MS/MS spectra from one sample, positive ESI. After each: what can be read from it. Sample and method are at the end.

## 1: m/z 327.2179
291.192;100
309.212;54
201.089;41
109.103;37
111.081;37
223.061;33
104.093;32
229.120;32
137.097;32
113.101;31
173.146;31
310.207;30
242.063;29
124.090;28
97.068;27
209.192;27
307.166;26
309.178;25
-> Ion formula probably C18H31O5+. This scan alone may not settle the call. Much of the strong signal is not assigned to this ion. RT = 290 s

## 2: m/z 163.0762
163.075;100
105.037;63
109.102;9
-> Composition C10H11O2+; not identified further. This scan alone may not settle the call. RT = 295 s

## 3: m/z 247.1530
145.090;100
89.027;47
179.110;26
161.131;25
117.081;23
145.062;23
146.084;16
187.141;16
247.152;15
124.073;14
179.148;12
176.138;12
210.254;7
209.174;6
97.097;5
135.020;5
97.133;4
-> Composition C12H23O5+; not identified further. This scan alone may not settle the call. Much of the strong signal is not assigned to this ion. RT = 287 s

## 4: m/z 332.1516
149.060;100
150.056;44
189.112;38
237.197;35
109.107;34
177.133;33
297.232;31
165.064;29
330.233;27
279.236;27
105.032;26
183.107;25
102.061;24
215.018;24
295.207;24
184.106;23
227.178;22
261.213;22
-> Ion formula probably C18H22NO5+. This scan alone may not settle the call. Much of the strong signal is not assigned to this ion. RT = 285 s

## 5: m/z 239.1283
163.076;100 [C10H11O2+ loss of C3H8O2]
105.036;29
164.073;19
117.091;16 [C6H13O2+]
109.105;10
165.087;7
106.044;7
111.084;6
223.107;5
163.032;5
-> C13H19O4+; most likely C13H18O4 as [M+H]+. No structure assigned. Likely class: Benzene and substituted derivatives. This scan alone may not settle the call. RT = 288 s

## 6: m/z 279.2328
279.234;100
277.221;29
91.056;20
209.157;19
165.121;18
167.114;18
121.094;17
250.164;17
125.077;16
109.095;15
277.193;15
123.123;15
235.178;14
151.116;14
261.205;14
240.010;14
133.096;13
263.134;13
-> Composition C18H31O2+; not identified further. This scan alone may not settle the call. Much of the strong signal is not assigned to this ion. RT = 290 s

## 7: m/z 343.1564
163.075;100 [C10H11O2+]
164.086;17
209.116;12 [C12H17O3+]
163.042;11
105.027;9
227.140;7
123.081;6 [C8H11O+]
151.116;6
341.266;6
261.178;6
135.123;5
185.117;5 [C10H17O3+]
241.228;5
266.219;5
149.054;5
248.162;5
237.185;5
141.094;5
-> [M+H]+ of C20H22O5; best candidate, uncertain: Di(propylene glycol) dibenzoate, CC(COCC(C)OC(=O)c1ccccc1)OC(=O)c1ccccc1. This scan alone may not settle the call. RT = 286 s.
Structure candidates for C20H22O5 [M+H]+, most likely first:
- Di(propylene glycol) dibenzoate, CC(COCC(C)OC(=O)c1ccccc1)OC(=O)c1ccccc1 (53%)
- 2-(2-benzoyloxypropoxy)propyl benzoate, CC(COC(=O)c1ccccc1)OCC(C)OC(=O)c1ccccc1 (7%)
- 3-(3-benzoyloxypropoxy)propyl benzoate, O=C(OCCCOCCCOC(=O)c1ccccc1)c1ccccc1 (5%)
- something else (35%)

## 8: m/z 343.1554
163.076;100 [C10H11O2+]
105.030;14
343.151;11 [C20H23O5+ precursor]
106.041;8
238.108;7
195.138;6 [C12H19O2+]
325.174;6
99.077;6
217.198;6
175.052;6
300.178;6
213.128;6 [C15H17O+]
263.202;6
308.220;6
223.179;5
163.020;5
305.216;5
152.114;5
-> [M+H]+ of C20H22O5; probably Di(propylene glycol) dibenzoate, CC(COCC(C)OC(=O)c1ccccc1)OC(=O)c1ccccc1 or a near isomer. RT = 296 s.
Structure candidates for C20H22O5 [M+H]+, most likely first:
- Di(propylene glycol) dibenzoate, CC(COCC(C)OC(=O)c1ccccc1)OC(=O)c1ccccc1 (43%)
- something else (57%)

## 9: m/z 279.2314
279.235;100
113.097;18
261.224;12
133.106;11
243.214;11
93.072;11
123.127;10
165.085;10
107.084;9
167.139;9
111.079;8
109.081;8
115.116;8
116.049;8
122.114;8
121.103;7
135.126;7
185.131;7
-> Ion formula probably C18H31O2+. RT = 294 s

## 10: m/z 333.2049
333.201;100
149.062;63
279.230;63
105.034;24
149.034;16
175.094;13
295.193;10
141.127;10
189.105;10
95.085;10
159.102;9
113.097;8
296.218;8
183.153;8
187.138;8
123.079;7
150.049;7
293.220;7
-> No annotation. RT = 295 s

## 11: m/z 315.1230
149.061;100 [C9H9O2+]
150.065;13
105.035;12 [C7H5O+]
139.110;8
95.088;6
297.236;5
149.137;5
149.007;5
136.088;4
97.106;4
151.113;4 [C10H15O+]
264.212;4
280.226;4
277.217;4
263.075;4
294.087;4
140.115;4
238.252;4
-> [M+H]+ of C18H18O5; a weak lead is Diethylene glycol dibenzoate, O=C(OCCOCCOC(=O)c1ccccc1)c1ccccc1 or something close to it. RT = 291 s.
Structure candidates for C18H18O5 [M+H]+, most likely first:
- Diethylene glycol dibenzoate, O=C(OCCOCCOC(=O)c1ccccc1)c1ccccc1 (43%)
- something else (57%)

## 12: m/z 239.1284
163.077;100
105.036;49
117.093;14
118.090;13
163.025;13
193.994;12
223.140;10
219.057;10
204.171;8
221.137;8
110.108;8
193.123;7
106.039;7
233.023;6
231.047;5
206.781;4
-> Composition C13H19O4+; not identified further. This scan alone may not settle the call. RT = 285 s

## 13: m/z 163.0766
163.076;100 [C10H11O2+ precursor]
105.034;27 [C7H5O+ loss of C3H6O]
105.010;8
131.048;8 [C9H7O+ loss of CH4O]
145.101;7
-> Ion formula probably C10H11O2+. This scan alone may not settle the call. RT = 291 s.
Structure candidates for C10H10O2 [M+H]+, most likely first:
- Benzoylacetone, CC(=O)CC(=O)c1ccccc1 (13%)
- 3-methoxy-1-phenylprop-2-en-1-one, COC=CC(=O)c1ccccc1 (4%)
- something else (83%)

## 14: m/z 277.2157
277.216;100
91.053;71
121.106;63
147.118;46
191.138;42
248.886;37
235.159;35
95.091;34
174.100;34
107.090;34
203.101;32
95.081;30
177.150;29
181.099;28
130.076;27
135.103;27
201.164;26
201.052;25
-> Composition C18H29O2+; not identified further. This scan alone may not settle the call. RT = 287 s

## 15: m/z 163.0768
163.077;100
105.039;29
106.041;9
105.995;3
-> Composition C10H11O2+; not identified further. This scan alone may not settle the call. RT = 286 s

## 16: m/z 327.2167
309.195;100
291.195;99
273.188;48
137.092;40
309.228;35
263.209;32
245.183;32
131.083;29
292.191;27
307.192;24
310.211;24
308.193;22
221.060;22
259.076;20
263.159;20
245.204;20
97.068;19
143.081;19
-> Ion formula probably C18H31O5+. This scan alone may not settle the call. Much of the strong signal is not assigned to this ion. RT = 288 s

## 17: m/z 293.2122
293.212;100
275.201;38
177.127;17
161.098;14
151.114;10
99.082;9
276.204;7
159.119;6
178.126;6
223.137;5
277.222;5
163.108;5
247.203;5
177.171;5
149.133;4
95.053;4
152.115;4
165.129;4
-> Ion formula probably C18H29O3+. RT = 292 s

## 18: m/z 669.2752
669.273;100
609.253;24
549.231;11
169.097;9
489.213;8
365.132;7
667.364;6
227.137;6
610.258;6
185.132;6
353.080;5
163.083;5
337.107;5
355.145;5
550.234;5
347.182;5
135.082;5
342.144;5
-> Losses from the precursor: C2H4O2 to 609.253, C6H12O6 to 489.213. RT = 285 s

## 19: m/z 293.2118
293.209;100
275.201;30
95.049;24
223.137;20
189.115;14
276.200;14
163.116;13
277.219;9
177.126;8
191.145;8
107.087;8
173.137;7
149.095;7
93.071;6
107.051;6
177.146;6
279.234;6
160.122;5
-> Ion formula probably C18H29O3+. RT = 291 s

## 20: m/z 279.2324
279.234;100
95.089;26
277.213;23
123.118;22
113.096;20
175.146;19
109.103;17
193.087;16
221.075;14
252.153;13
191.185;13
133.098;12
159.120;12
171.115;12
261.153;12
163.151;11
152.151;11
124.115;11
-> Ion formula probably C18H31O2+. This scan alone may not settle the call. Much of the strong signal is not assigned to this ion. RT = 291 s

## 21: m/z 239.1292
163.076;100 [C10H11O2+ loss of C3H8O2]
105.034;29 [C7H5O+]
164.089;11
162.999;11
181.058;9
99.086;9
179.052;7
212.964;7
153.082;7
170.104;6
205.130;6
164.053;6
195.106;6
222.190;6
142.049;5
221.114;5
220.110;5
117.093;4 [C6H13O2+]
-> C13H19O4+; most likely C13H18O4 as [M+H]+. No structure assigned. Likely class: Benzene and substituted derivatives. This scan alone may not settle the call. RT = 290 s.
Structure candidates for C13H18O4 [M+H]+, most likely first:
- 1-(2-hydroxypropoxy)propan-2-yl benzoate, CC(O)COCC(C)OC(=O)c1ccccc1 (30%)
- 3-(3-hydroxypropoxy)propyl benzoate, O=C(OCCCOCCCO)c1ccccc1 (11%)
- 2-(2-hydroxypropoxy)propyl benzoate, CC(O)COC(C)COC(=O)c1ccccc1 (5%)
- 1-(1-hydroxypropan-2-yloxy)propan-2-yl benzoate, CC(CO)OCC(C)OC(=O)c1ccccc1 (5%)
- 2-(1-hydroxypropan-2-yloxy)propyl benzoate, CC(CO)OC(C)COC(=O)c1ccccc1 (3%)
- something else (46%)

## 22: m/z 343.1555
163.076;100 [C10H11O2+]
105.033;16 [C7H5O+]
149.055;15
164.088;11
163.116;9
235.158;8
325.245;8
167.103;7
135.117;7 [C10H15+]
261.181;7
149.131;7 [C11H17+]
253.150;7
183.116;7 [C14H15+]
327.226;7
275.075;7
163.137;6
150.103;6
169.120;6
-> [M+H]+ of C20H22O5; a weak lead is Di(propylene glycol) dibenzoate, CC(COCC(C)OC(=O)c1ccccc1)OC(=O)c1ccccc1 or something close to it. RT = 295 s.
Structure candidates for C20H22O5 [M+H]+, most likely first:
- Di(propylene glycol) dibenzoate, CC(COCC(C)OC(=O)c1ccccc1)OC(=O)c1ccccc1 (43%)
- something else (57%)

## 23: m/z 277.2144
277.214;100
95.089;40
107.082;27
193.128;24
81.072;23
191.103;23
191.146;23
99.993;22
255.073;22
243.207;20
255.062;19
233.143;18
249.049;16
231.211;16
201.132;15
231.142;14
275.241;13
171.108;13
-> Ion formula probably C18H29O2+. This scan alone may not settle the call. Much of the strong signal is not assigned to this ion. RT = 285 s

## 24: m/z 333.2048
333.203;100 [C20H29O4+ precursor]
149.061;19 [C9H9O2+]
279.229;6
105.031;5
150.069;4
102.063;3
275.196;2
173.114;2
331.160;2
191.142;2 [C13H19O+]
135.110;2
151.150;2
297.101;2
313.098;2
249.047;2
285.201;2
95.088;2
280.207;1
-> Ion formula probably C20H29O4+. This scan alone may not settle the call. RT = 294 s

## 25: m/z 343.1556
163.077;100 [C10H11O2+]
291.202;19
105.039;14
164.085;13
295.220;11
309.204;11
105.020;9 [C3H5O4+]
107.090;9
341.187;8
164.051;7
121.074;6
189.120;6
93.069;6 [C7H9+]
306.250;6
190.120;6
263.187;6
307.194;5
199.002;5
-> [M+H]+ of C20H22O5; best candidate, uncertain: Di(propylene glycol) dibenzoate, CC(COCC(C)OC(=O)c1ccccc1)OC(=O)c1ccccc1. RT = 287 s.
Structure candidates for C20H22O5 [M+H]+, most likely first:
- Di(propylene glycol) dibenzoate, CC(COCC(C)OC(=O)c1ccccc1)OC(=O)c1ccccc1 (60%)
- something else (40%)

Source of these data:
Sample origin: Homo sapiens
Mass spectrometer: maXis
Material: skin swab
Method: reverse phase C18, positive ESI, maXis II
Extract: 80% methanol
Treatment: decomposition of donor body outdoors
Clinical group: deceased
Study: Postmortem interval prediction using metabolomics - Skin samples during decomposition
